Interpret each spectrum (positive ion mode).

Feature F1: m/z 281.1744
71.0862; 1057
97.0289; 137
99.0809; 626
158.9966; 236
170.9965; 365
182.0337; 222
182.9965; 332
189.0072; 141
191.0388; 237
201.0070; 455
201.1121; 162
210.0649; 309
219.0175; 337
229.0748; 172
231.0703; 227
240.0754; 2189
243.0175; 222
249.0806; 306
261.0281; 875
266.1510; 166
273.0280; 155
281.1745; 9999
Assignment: Best ion formula, uncertain: C16H25O4+. RT = 472 s

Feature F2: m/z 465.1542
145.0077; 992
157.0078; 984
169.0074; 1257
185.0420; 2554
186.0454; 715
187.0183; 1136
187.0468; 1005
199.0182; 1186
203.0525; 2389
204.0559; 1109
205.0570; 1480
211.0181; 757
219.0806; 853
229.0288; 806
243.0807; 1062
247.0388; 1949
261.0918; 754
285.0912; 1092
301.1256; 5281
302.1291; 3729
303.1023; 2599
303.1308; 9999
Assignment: Losses from the precursor: C6H10O5 to 303.1023, C6H12O6 to 285.0912. No confident formula. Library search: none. RT = 474 s

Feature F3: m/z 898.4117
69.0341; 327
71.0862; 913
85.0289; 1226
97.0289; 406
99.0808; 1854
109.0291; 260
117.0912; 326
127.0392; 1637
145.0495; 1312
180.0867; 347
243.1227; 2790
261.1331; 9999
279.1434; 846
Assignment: C36H68NO24+; most likely C18H32O12 as [2M+NH4]+. No structure assigned. Another ion of the same compound would help confirm this. RT = 475 s.
Fragment ions: 71.0862 C5H11+ | 85.0289 C4H5O2+ | 97.0289 C5H5O2+ | 99.0808 C6H11O+ | 127.0392 C6H7O3+ | 145.0495 C6H9O4+ | 243.1227 C12H19O5+ | 261.1331 C12H21O6+

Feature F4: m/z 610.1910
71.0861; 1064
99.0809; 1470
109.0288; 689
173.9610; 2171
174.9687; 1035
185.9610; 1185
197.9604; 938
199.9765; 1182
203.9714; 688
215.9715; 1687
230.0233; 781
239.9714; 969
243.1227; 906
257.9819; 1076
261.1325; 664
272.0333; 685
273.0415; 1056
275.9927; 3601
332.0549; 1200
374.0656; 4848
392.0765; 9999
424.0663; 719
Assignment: Fragments with one fitting formula: 109.0288 C6H5O2+, 99.0809 C6H11O+, 71.0861 C5H11+. No confident formula. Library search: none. RT = 475 s

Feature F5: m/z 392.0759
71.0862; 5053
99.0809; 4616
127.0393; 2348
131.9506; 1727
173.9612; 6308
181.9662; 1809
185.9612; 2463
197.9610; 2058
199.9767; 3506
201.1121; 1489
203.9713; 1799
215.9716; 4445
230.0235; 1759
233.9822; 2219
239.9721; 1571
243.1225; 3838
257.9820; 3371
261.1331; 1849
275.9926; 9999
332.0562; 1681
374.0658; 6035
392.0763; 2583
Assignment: Losses from the precursor: H2O to 374.0658, C2H4O2 to 332.0562, C6H10O5 to 230.0235. Formula candidates: C13H18N3O9S+ (score 0.89, explains 89%). The first would be C13H17N3O9S as [M+H]+. Under C13H18N3O9S+: assigned ions: 374.0658 C13H16N3O8S+, 332.0562 C11H14N3O7S+, 275.9926 C7H6N3O7S+, 257.9820 C7H4N3O6S+, 233.9822 C5H4N3O6S+, 230.0235 C7H8N3O4S+, 203.9713 C4H2N3O5S+, 201.1121 C10H17O4+, 185.9612 C4N3O4S+, 173.9612 C3N3O4S+, 127.0393 C6H7O3+, 99.0809 C6H11O+, 71.0862 C5H11+. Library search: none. RT = 475 s

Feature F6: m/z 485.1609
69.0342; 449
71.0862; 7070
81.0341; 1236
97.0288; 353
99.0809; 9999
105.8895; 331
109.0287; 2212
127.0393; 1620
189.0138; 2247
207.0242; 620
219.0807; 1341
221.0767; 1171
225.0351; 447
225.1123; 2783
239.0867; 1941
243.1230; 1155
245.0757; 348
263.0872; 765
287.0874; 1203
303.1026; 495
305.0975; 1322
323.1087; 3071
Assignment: Losses from the precursor: C6H10O5 to 323.1087, C6H12O6 to 305.0975. Fragments with one fitting formula: 127.0393 C6H7O3+, 109.0287 C6H5O2+, 99.0809 C6H11O+, 81.0341 C5H5O+, 71.0862 C5H11+. No confident formula. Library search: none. RT = 476 s

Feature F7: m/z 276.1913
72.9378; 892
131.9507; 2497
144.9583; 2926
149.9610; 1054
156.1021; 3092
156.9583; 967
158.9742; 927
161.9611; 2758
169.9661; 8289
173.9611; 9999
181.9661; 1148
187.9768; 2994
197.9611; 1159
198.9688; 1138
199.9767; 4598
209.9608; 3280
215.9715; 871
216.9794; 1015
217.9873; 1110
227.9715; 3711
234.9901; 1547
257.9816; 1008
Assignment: Fragments with one fitting formula: 156.1021 C8H14NO2+. No confident formula. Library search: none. RT = 476 s

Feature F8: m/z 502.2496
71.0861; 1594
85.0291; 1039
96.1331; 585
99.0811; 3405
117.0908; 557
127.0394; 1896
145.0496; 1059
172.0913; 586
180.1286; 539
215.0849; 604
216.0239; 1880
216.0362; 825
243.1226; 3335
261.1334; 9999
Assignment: Fragments with one fitting formula: 127.0394 C6H7O3+, 99.0811 C6H11O+, 85.0291 C4H5O2+, 71.0861 C5H11+. No confident formula. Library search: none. RT = 476 s

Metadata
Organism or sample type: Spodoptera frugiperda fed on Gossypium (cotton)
Mass spectrometer: Q Exactive
Preparation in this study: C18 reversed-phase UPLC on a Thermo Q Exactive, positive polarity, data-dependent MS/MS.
Material: larval faeces
Method: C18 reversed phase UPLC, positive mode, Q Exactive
Study: Massive Cotton pos gutcontent faeces
Accession: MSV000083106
